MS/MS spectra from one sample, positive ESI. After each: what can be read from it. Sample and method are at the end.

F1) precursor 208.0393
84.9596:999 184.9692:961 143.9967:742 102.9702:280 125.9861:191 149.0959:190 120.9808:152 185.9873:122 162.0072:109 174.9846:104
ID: Formula: undetermined. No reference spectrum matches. Retention 78 s.

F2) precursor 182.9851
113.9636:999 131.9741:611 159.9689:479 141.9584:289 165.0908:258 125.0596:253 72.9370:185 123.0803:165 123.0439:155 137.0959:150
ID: Probably not a sample metabolite as such: iron adduct ion, FeC5H7N2O2+. This scan alone may not settle the call. Estimated probability 0.92. Retention 79 s.

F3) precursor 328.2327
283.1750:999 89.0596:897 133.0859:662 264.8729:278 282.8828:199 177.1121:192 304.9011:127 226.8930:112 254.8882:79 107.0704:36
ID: Tentative composition C14H34NO7+. Estimated probability 0.71. Retention 80 s.
Annotated peaks: 89.0596 C4H9O2+ | 133.0859 C6H13O3+ | 177.1121 C8H17O4+ | 283.1750 C12H27O7+ (loss of C2H7N)
Chance of each structure for C14H30O7 [M+NH4]+: CCOCCOCCOCCOCCOCCOCCO: 0.28 | CCC(O)COCCOCCOCCOCCOCCO: 0.07 | other: 0.65

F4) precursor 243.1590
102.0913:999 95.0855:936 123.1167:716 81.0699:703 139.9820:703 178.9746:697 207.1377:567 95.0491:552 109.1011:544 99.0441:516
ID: Tentative composition C13H23O4+. Estimated probability 0.81. Retention 80 s.
Annotated peaks: 81.0699 C6H9+ | 95.0491 C6H7O+ | 95.0855 C7H11+ | 99.0441 C5H7O2+ | 109.1011 C8H13+ | 123.1167 C9H15+ | 207.1377 C13H19O2+ (loss of 2 H2O)

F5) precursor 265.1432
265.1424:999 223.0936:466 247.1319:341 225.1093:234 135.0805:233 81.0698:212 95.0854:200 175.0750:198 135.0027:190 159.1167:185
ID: Likely formula C15H20O4 ([M+H]+, ion C15H21O4+). Estimated probability 0.82. Retention 80 s.
Annotated peaks: 81.0698 C6H9+ | 95.0854 C7H11+ | 135.0805 C9H11O+ | 159.1167 C12H15+ | 175.0750 C11H11O2+ (loss of C4H10O2) | 247.1319 C15H19O3+ (loss of H2O) | 265.1424 C15H21O4+ (precursor)

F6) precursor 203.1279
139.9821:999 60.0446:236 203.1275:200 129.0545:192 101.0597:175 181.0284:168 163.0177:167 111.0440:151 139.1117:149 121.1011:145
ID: Likely formula C10H18O4 ([M+H]+, ion C10H19O4+). Retention 80 s.

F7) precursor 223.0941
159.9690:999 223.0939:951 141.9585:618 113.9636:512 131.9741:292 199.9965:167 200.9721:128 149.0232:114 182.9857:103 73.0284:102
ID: Ion formula C10H16NaO4+; adduct and structure open. This ion alone may not settle the call. Some main peaks are unassigned, so the spectrum may be mixed. Retention 80 s.

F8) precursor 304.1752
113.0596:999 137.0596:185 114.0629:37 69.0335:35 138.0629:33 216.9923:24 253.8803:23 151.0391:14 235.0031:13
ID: [M+NH4]+ of C14H22O6, probably C=C(C)C(=O)OCCOCCOCCOC(=O)C(=C)C. Estimated probability 0.76. Retention 81 s.
Annotated peaks: 113.0596 C6H9O2+ | 137.0596 C8H9O2+
Chance of each structure for C14H22O6 [M+NH4]+: C=C(C)C(=O)OCCOCCOCCOC(=O)C(=C)C: 0.76 | other: 0.24

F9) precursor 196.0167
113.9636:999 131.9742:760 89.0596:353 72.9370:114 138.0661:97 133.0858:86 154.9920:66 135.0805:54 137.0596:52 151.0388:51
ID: Probably not a sample metabolite as such: iron adduct ion, FeC6H10N3O+. Estimated probability 0.73. Retention 81 s.

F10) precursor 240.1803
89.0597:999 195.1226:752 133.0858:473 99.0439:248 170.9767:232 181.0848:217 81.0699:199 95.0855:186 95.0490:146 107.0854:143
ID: Likely formula C10H22O5 ([M+NH4]+, ion C10H26NO5+). This scan alone may not settle the call. Estimated probability 0.81. Retention 81 s.
Annotated peaks: 81.0699 C6H9+ | 89.0597 C4H9O2+ | 95.0490 C6H7O+ | 95.0855 C7H11+ | 99.0439 C5H7O2+ | 107.0854 C8H11+ | 195.1226 C8H19O5+ (loss of C2H7N)

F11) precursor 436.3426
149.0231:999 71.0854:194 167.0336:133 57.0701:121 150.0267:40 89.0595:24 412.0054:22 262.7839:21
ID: Likely formula C26H42O4 ([M+NH4]+, ion C26H46NO4+). Likely class: Benzene and substituted derivatives. Estimated probability 0.92. Retention 83 s.
Annotated peaks: 57.0701 C4H9+ | 71.0854 C5H11+ | 149.0231 C8H5O3+ | 167.0336 C8H7O4+
Chance of each structure for C26H42O4 [M+NH4]+: Dinonyl phthalate, CCCCCCCCCOC(=O)c1ccccc1C(=O)OCCCCCCCCC: 0.11 | Octyl decyl phthalate, CCCCCCCCCCOC(=O)c1ccccc1C(=O)OCCCCCCCC: 0.05 | 1-O-heptyl 2-O-undecyl benzene-1,2-dicarboxylate, CCCCCCCCCCCOC(=O)c1ccccc1C(=O)OCCCCCCC: 0.04 | bis(2-ethylheptyl) benzene-1,2-dicarboxylate, CCCCCC(CC)COC(=O)c1ccccc1C(=O)OCC(CC)CCCCC: 0.03 | other: 0.77

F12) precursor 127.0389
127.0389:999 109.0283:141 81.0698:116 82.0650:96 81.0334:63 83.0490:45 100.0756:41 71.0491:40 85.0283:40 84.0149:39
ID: Ion formula C6H7O3+; adduct and structure open. Retention 83 s.

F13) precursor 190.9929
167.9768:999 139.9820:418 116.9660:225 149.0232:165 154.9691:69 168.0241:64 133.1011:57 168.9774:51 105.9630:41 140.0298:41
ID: Likely inorganic or metal-containing ion. Estimated probability 0.80. Retention 84 s.

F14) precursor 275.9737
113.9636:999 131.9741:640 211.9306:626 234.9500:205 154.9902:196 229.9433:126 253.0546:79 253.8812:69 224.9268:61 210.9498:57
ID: Likely inorganic or metal-containing ion. Estimated probability 0.80. Retention 84 s.

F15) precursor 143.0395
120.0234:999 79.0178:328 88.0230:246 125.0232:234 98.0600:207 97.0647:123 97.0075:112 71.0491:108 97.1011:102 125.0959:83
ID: By mass alone: 98.0600 C5H8NO+, 97.0647 C6H9O+, 71.0491 C4H7O+. Formula: undetermined. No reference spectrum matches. Retention 85 s.

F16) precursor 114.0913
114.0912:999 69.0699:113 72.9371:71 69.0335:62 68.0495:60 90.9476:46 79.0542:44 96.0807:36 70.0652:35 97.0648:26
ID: Likely formula C6H11NO ([M+H]+, ion C6H12NO+). Estimated probability 0.74. Retention 85 s.
Annotated peaks: 68.0495 C4H6N+ (loss of C2H6O) | 69.0335 C4H5O+ (loss of C2H7N) | 69.0699 C5H9+ (loss of CH3NO) | 70.0652 C4H8N+ (loss of C2H4O) | 79.0542 C6H7+ (loss of H2O + NH3) | 96.0807 C6H10N+ (loss of H2O) | 97.0648 C6H9O+ (loss of NH3) | 114.0912 C6H12NO+ (precursor)
Chance of each structure: Caprolactam, OC1=NCCCCC1 as [M+H]+: 0.45 | Aminocaproic acid, NCCCCCC(=O)O as [M+H-H2O]+: 0.04 | other: 0.51

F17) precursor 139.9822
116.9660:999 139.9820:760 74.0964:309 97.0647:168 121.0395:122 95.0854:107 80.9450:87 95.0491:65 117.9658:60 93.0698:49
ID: Formula: undetermined. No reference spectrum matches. Retention 87 s.

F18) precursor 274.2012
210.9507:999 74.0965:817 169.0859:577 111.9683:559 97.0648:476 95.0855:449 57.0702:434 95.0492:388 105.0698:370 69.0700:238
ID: Tentative composition C14H28NO4+. Estimated probability 0.57. Retention 87 s.
Annotated peaks: 57.0702 C4H9+ | 69.0700 C5H9+ | 74.0965 C4H12N+ | 95.0492 C6H7O+ | 95.0855 C7H11+ | 97.0648 C6H9O+ | 105.0698 C8H9+

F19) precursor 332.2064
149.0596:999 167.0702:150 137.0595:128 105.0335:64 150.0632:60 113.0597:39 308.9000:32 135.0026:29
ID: Likely formula C16H26O6 ([M+NH4]+, ion C16H30NO6+). This scan alone may not settle the call. Estimated probability 0.72. Retention 87 s.
Annotated peaks: 105.0335 C7H5O+ | 137.0595 C8H9O2+ | 149.0596 C9H9O2+ | 167.0702 C9H11O3+

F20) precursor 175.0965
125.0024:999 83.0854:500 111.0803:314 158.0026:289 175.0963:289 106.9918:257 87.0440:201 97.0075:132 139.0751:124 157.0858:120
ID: Likely formula C8H14O4 ([M+H]+, ion C8H15O4+). Some main peaks are unassigned, so the spectrum may be mixed. Retention 89 s.

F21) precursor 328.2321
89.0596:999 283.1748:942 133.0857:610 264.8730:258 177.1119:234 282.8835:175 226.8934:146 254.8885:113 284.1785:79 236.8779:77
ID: [M+NH4]+ of C14H30O7; best candidate, uncertain: CCOCCOCCOCCOCCOCCOCCO. Estimated probability 0.59. Retention 90 s.
Annotated peaks: 89.0596 C4H9O2+ | 133.0857 C6H13O3+ | 177.1119 C8H17O4+ | 283.1748 C12H27O7+ (loss of C2H7N)
Chance of each structure for C14H30O7 [M+NH4]+: CCOCCOCCOCCOCCOCCOCCO: 0.59 | other: 0.41

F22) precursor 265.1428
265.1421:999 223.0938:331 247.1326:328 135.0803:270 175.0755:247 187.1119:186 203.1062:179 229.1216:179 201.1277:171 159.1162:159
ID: Likely formula C15H20O4 ([M+H]+, ion C15H21O4+). Estimated probability 0.82. Retention 91 s.
Annotated peaks: 135.0803 C9H11O+ | 159.1162 C12H15+ | 175.0755 C11H11O2+ (loss of C4H10O2) | 187.1119 C13H15O+ (loss of C2H6O3) | 201.1277 C14H17O+ (loss of CH2O2 + H2O) | 203.1062 C13H15O2+ (loss of C2H6O2) | 229.1216 C15H17O2+ (loss of 2 H2O) | 247.1326 C15H19O3+ (loss of H2O) | 265.1421 C15H21O4+ (precursor)

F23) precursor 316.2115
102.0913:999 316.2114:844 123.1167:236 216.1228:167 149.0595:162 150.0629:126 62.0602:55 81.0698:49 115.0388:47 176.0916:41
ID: Likely formula C16H29NO5 ([M+H]+, ion C16H30NO5+). Likely class: Fatty Acyls. Estimated probability 0.87. Retention 92 s.
Annotated peaks: 62.0602 C2H8NO+ | 81.0698 C6H9+ | 102.0913 C5H12NO+ | 115.0388 C5H7O3+ | 123.1167 C9H15+ | 149.0595 C9H9O2+ | 176.0916 C7H14NO4+ | 216.1228 C10H18NO4+ | 316.2114 C16H30NO5+ (precursor)
Chance of each structure for C16H29NO5 [M+H]+: COC(=O)CCC(=O)OCCN1C(C)(C)CC(O)CC1(C)C: 0.19 | COC(=O)CCC(=O)OC1CC(C)(C)N(CCO)C(C)(C)C1 (in silico): 0.06 | other: 0.75

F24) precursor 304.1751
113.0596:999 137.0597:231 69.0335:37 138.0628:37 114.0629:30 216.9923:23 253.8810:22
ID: [M+NH4]+ of C14H22O6, probably C=C(C)C(=O)OCCOCCOCCOC(=O)C(=C)C. Estimated probability 0.76. Retention 92 s.
Annotated peaks: 113.0596 C6H9O2+ | 137.0597 C8H9O2+
Chance of each structure for C14H22O6 [M+NH4]+: C=C(C)C(=O)OCCOCCOCCOC(=O)C(=C)C: 0.76 | other: 0.24

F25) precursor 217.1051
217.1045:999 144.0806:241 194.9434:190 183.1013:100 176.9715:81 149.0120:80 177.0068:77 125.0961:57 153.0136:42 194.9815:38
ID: Formula: undetermined. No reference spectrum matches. Retention 92 s.

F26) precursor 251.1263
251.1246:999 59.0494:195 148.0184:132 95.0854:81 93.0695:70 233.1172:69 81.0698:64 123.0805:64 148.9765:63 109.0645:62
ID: Tentative composition C12H20NaO4+. This scan alone may not settle the call. Estimated probability 0.55. Retention 93 s.
Annotated peaks: 59.0494 C3H7O+ | 81.0698 C6H9+ | 93.0695 C7H9+ | 95.0854 C7H11+ | 109.0645 C7H9O+ | 123.0805 C8H11O+ | 251.1246 C12H20NaO4+ (precursor)

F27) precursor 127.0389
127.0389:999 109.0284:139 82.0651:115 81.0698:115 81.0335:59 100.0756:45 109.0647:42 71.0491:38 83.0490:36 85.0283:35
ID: Ion formula C6H7O3+; adduct and structure open. Retention 94 s.

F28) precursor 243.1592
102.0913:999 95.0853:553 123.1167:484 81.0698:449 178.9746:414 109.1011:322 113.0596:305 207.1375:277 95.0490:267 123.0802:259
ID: Likely formula C13H22O4 ([M+H]+, ion C13H23O4+). Estimated probability 0.76. Retention 95 s.
Annotated peaks: 81.0698 C6H9+ | 95.0490 C6H7O+ | 95.0853 C7H11+ | 109.1011 C8H13+ | 113.0596 C6H9O2+ | 123.0802 C8H11O+ | 123.1167 C9H15+ | 207.1375 C13H19O2+ (loss of 2 H2O)

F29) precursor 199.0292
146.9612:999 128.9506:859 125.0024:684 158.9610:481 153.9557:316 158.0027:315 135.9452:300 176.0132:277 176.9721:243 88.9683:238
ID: Formula: undetermined. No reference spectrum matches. Retention 96 s.

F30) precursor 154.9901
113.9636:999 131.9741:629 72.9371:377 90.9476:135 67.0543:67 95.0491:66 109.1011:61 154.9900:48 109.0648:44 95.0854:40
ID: Likely inorganic or metal-containing ion. Estimated probability 0.80. Retention 98 s.

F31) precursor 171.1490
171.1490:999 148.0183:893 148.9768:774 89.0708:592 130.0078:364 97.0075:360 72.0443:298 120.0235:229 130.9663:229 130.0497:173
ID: Tentative composition C9H19N2O+. This scan alone may not settle the call. Some main peaks are unassigned, so the spectrum may be mixed. Retention 99 s.

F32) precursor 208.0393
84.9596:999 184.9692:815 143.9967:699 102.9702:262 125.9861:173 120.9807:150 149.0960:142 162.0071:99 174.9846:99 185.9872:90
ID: Formula: undetermined. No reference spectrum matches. Retention 99 s.

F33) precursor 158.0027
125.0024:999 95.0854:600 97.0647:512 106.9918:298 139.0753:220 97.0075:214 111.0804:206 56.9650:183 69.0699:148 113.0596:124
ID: Formula: undetermined. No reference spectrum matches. Retention 100 s.

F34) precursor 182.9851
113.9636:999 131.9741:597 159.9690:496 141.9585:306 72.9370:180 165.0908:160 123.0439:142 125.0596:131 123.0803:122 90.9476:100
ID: Probably not a sample metabolite as such: iron adduct ion, FeC5H7N2O2+. This scan alone may not settle the call. Estimated probability 0.92. Retention 101 s.

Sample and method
Source given for the study: built environment
Mass spectrometer: Q Exactive
Run details: material: metal surface swab; setting: research building; surface location: water_fountain; extract: 50% ethanol; method: C18 positive ESI Q Exactive Plus
Project: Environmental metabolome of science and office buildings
